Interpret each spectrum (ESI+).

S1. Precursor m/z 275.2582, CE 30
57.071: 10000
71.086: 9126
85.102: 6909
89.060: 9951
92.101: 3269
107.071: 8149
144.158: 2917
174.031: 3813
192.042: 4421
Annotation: Likely 2-(2-dodecoxyethoxy)ethanol, CCCCCCCCCCCCOCCOCCO or a close isomer (C16H34O3, [M+H]+). Class: Organooxygen compounds. Elutes at 1.2 min.
Peaks: 57.071: C4H9+; 71.086: C5H11+; 85.102: C6H13+; 107.071: C4H11O3+
Candidates for C16H34O3 [M+H]+, with the chance of each: 2-(2-dodecoxyethoxy)ethanol, CCCCCCCCCCCCOCCOCCO (0.75); not listed (0.25)

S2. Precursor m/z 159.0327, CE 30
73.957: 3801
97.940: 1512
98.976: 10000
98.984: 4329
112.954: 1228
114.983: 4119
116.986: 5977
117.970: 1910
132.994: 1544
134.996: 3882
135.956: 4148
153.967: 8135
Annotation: Reads as inorganic or metal-containing ion. The spectrum may be mixed. Elutes at 0.1 min.

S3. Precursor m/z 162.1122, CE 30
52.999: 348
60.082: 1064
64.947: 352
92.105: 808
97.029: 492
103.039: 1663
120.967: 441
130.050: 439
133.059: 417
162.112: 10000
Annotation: Composition C7H16NO3+; not identified further. Elutes at 0.3 min.

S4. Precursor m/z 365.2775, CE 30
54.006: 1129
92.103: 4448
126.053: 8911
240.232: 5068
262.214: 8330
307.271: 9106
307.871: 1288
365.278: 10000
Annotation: Composition C19H38N2NaO3+; not identified further. Class: Carboxylic acids and derivatives. Elutes at 0.8 min.
Peaks: 126.053: C4H9NNaO2+; 240.232: C15H30NO+; 262.214: C15H29NNaO+; 365.278: C19H38N2NaO3+ precursor

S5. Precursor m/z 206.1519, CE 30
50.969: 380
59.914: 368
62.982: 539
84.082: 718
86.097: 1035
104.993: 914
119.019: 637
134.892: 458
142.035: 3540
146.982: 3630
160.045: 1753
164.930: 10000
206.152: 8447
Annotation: No annotation. The spectrum may be mixed. Elutes at 0.4 min.

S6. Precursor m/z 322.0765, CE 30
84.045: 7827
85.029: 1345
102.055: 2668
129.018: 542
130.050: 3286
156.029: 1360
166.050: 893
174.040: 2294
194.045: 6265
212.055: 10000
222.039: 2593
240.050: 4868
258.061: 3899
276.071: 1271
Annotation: Ion C11H16NO10+, likely [M+H]+ of C11H15NO10; structure open. Class: Carboxylic acids and derivatives. Elutes at 0.2 min.
Peaks: 84.045: C4H6NO+; 85.029: C4H5O2+; 102.055: C4H8NO2+; 129.018: C5H5O4+; 130.050: C5H8NO3+; 156.029: C6H6NO4+; 166.050: C8H8NO3+; 174.040: C6H8NO5+; 194.045: C9H8NO4+
Candidates for C11H15NO10 [M+H]+, with the chance of each: O=C(O)CCC(NC(=O)CC(O)(CC(=O)O)C(=O)O)C(=O)O (0.30); O=C(O)CCC(NC(=O)C(O)(CC(=O)O)CC(=O)O)C(=O)O (0.23); NC(CCC(=O)O)C(=O)OC(CC(=O)O)(CC(=O)O)C(=O)O (0.05); not listed (0.42)

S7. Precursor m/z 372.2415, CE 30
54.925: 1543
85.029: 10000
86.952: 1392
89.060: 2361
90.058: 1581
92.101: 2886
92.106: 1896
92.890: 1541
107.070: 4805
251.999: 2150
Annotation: [M+NH4]+ of C16H34O6S; a weak lead is 2-(2-dodecoxyethoxy)ethyl hydrogen sulfate, CCCCCCCCCCCCOCCOCCOS(=O)(=O)O or something close to it. This scan alone may not settle the call. Elutes at 1.2 min.
Peaks: 85.029: C4H5O2+; 89.060: C4H9O2+; 107.070: C4H11O3+
Candidates for C16H34O6S [M+NH4]+, with the chance of each: 2-(2-dodecoxyethoxy)ethyl hydrogen sulfate, CCCCCCCCCCCCOCCOCCOS(=O)(=O)O (0.58); not listed (0.42)

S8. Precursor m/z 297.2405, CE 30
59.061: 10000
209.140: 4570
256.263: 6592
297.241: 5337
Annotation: Composition C16H34NaO3+; not identified further. Another ion of the same compound would help confirm this. Much of the strong signal is not assigned to this ion. The spectrum may be mixed. Elutes at 1.2 min.

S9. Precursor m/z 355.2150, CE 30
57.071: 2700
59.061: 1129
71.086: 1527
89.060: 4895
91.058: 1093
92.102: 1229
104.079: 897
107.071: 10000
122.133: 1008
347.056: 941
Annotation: [M+H]+ of C16H34O6S; a weak lead is 2-(2-dodecoxyethoxy)ethyl hydrogen sulfate, CCCCCCCCCCCCOCCOCCOS(=O)(=O)O or something close to it. Class: Organic sulfuric acids and derivatives. Elutes at 1.2 min.
Peaks: 57.071: C4H9+; 71.086: C5H11+; 89.060: C4H9O2+; 91.058: C4H11S+; 107.071: C4H11O3+
Candidates for C16H34O6S [M+H]+, with the chance of each: 2-(2-dodecoxyethoxy)ethyl hydrogen sulfate, CCCCCCCCCCCCOCCOCCOS(=O)(=O)O (0.70); not listed (0.30)

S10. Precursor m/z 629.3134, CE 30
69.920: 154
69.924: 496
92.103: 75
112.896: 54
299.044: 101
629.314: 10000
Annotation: Composition C26H54KO14+; not identified further. Another ion of the same compound would help confirm this. Elutes at 0.3 min.

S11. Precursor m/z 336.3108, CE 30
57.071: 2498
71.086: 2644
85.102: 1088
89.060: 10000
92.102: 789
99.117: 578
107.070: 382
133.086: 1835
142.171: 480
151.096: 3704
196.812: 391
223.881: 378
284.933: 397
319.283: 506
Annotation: [M+NH4]+ of C18H38O4; a weak lead is Triethylene Glycol Monododecyl Ether, CCCCCCCCCCCCOCCOCCOCCO or something close to it. Class: Organooxygen compounds. Elutes at 1.2 min.
Peaks: 57.071: C4H9+; 71.086: C5H11+; 85.102: C6H13+; 99.117: C7H15+; 151.096: C6H15O4+
Candidates for C18H38O4 [M+NH4]+, with the chance of each: Triethylene Glycol Monododecyl Ether, CCCCCCCCCCCCOCCOCCOCCO (0.68); 2-[2-[2-(10-methylundecoxy)ethoxy]ethoxy]ethanol, CC(C)CCCCCCCCCOCCOCCOCCO (0.03); not listed (0.29)

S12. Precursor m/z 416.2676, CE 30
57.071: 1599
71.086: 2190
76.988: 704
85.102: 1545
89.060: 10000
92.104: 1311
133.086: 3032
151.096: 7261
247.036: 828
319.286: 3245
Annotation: [M+NH4]+ of C18H38O7S; a weak lead is 2-[2-(2-dodecoxyethoxy)ethoxy]ethyl hydrogen sulfate, CCCCCCCCCCCCOCCOCCOCCOS(=O)(=O)O or something close to it. Class: Organic sulfuric acids and derivatives. Elutes at 1.2 min.
Peaks: 57.071: C4H9+; 71.086: C5H11+; 76.988: CHO4+; 85.102: C6H13+; 89.060: C4H9O2+; 133.086: C6H13O3+; 151.096: C6H15O4+; 319.286: C18H39O4+ (H3NO3S lost)
Candidates for C18H38O7S [M+NH4]+, with the chance of each: 2-[2-(2-dodecoxyethoxy)ethoxy]ethyl hydrogen sulfate, CCCCCCCCCCCCOCCOCCOCCOS(=O)(=O)O (0.68); not listed (0.32)

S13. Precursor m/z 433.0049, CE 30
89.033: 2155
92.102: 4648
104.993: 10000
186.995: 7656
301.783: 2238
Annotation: Probably not a sample metabolite as such: salt cluster ion, C10H15O10Na6+. This scan alone may not settle the call. Elutes at 0.9 min.

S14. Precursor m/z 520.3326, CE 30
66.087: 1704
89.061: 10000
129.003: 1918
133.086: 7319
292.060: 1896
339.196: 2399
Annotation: Likely undecaethylene glycol, OCCOCCOCCOCCOCCOCCOCCOCCOCCOCCOCCO (C22H46O12, [M+NH4]+). Class: Organooxygen compounds. Elutes at 0.4 min.
Peaks: 89.061: C4H9O2+ from *CCOCCO; 129.003: CH5O7+; 133.086: C6H13O3+ from *CCOCCOCCO
Candidates for C22H46O12 [M+NH4]+, with the chance of each: undecaethylene glycol, OCCOCCOCCOCCOCCOCCOCCOCCOCCOCCOCCO (0.84); not listed (0.16)

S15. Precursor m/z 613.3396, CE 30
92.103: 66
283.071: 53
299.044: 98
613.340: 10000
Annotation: Composition C26H54NaO14+; not identified further. Another ion of the same compound would help confirm this. Elutes at 0.3 min.

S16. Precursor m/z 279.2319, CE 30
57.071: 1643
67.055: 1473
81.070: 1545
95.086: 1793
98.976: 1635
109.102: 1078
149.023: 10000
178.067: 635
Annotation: Composition C18H31O2+; not identified further. Much of the strong signal is not assigned to this ion. The spectrum may be mixed. Elutes at 1.1 min.

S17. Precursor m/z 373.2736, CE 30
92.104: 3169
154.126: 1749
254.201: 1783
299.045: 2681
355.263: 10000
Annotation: Ion formula probably C24H37O3+. This scan alone may not settle the call. Elutes at 0.5 min.

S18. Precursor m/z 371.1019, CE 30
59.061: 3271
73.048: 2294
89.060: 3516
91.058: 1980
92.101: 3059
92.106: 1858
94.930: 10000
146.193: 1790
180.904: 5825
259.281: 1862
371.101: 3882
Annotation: Not annotated. The spectrum may be mixed. Elutes at 0.4 min.

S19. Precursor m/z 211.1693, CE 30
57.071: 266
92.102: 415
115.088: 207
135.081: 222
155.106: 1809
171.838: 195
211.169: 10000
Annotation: Ion formula probably C13H23O2+. Elutes at 0.7 min.
Peaks: 57.071: C4H9+; 155.106: C9H15O2+ (C4H8 lost); 211.169: C13H23O2+ precursor

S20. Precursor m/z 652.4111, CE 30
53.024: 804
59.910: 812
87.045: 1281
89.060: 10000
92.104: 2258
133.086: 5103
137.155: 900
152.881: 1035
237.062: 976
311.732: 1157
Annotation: Likely HO-PEG14-OH, OCCOCCOCCOCCOCCOCCOCCOCCOCCOCCOCCOCCOCCOCCO (C28H58O15, [M+NH4]+). Class: Organooxygen compounds. Elutes at 0.4 min.
Peaks: 87.045: C4H7O2+; 89.060: C4H9O2+ from *CCOCCO; 133.086: C6H13O3+ from *CCOCCOCCO; 237.062: C8H13O8+
Candidates for C28H58O15 [M+NH4]+, with the chance of each: HO-PEG14-OH, OCCOCCOCCOCCOCCOCCOCCOCCOCCOCCOCCOCCOCCOCCO (0.82); not listed (0.18)

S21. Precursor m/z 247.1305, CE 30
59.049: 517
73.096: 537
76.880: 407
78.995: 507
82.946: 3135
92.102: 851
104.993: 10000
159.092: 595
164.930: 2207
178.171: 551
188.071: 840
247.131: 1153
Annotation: No annotation. The spectrum may be mixed. Elutes at 0.5 min.

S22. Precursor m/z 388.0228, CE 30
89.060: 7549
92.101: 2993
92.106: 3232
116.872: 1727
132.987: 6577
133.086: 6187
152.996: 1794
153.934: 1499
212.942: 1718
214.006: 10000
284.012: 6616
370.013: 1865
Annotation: Losses from the precursor: H2O to 370.013. Elutes at 0.4 min.

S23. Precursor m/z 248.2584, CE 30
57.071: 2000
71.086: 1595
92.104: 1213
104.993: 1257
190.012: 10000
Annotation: Ion formula probably C14H34NO2+. Much of the strong signal is not assigned to this ion. Elutes at 1.1 min.

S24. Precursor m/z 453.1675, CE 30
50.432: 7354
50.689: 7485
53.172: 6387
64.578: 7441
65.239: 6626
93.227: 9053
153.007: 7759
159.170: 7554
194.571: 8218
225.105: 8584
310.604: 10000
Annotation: Ion formula probably C24H30KO6+. Another ion of the same compound would help confirm this. Much of the strong signal is not assigned to this ion. Elutes at 0.9 min.

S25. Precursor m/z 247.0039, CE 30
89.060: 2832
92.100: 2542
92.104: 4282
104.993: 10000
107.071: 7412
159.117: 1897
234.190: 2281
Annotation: Unknown. Elutes at 1.2 min.

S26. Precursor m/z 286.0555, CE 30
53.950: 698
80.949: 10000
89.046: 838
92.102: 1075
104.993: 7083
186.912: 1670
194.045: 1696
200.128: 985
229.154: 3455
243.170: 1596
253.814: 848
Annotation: Composition C11H12NO8+; not identified further. This scan alone may not settle the call. The spectrum may be mixed. Elutes at 0.2 min.

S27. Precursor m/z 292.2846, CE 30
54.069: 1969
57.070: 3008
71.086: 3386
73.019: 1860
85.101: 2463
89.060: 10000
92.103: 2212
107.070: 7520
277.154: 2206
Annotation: Likely 2-(2-dodecoxyethoxy)ethanol, CCCCCCCCCCCCOCCOCCO or a close isomer (C16H34O3, [M+NH4]+). Class: Organooxygen compounds. Elutes at 1.2 min.
Peaks: 57.070: C4H9+; 71.086: C5H11+; 85.101: C6H13+; 107.070: C4H11O3+
Candidates for C16H34O3 [M+NH4]+, with the chance of each: 2-(2-dodecoxyethoxy)ethanol, CCCCCCCCCCCCOCCOCCO (0.73); 2-[2-(10-methylundecoxy)ethoxy]ethanol, CC(C)CCCCCCCCCOCCOCCO (0.03); not listed (0.24)

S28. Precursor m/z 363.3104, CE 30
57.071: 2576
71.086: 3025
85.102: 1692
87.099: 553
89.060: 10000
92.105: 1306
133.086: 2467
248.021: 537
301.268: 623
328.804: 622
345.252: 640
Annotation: Likely 3,6,9,12-Tetraoxatetracosan-1-ol, CCCCCCCCCCCCOCCOCCOCCOCCO or a close isomer (C20H42O5, [M+H]+). Class: Organooxygen compounds. Elutes at 1.2 min.
Peaks: 57.071: C4H9+; 71.086: C5H11+; 85.102: C6H13+
Candidates for C20H42O5 [M+H]+, with the chance of each: 3,6,9,12-Tetraoxatetracosan-1-ol, CCCCCCCCCCCCOCCOCCOCCOCCO (0.74); not listed (0.26)

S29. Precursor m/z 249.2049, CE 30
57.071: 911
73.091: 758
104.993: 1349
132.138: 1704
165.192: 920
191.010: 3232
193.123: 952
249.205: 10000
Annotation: Composition C12H26N4Na+; not identified further. Another ion of the same compound would help confirm this. The spectrum may be mixed. Elutes at 1.2 min.

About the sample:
Organism: Homo sapiens
MS platform: Thermo Q Exactive Orbitrap
Extract: MeOH:MeCN:H2O (5:3:2)
Material: cultured CD34+-derived reticulocytes
Method: lipidomics, positive mode
Project: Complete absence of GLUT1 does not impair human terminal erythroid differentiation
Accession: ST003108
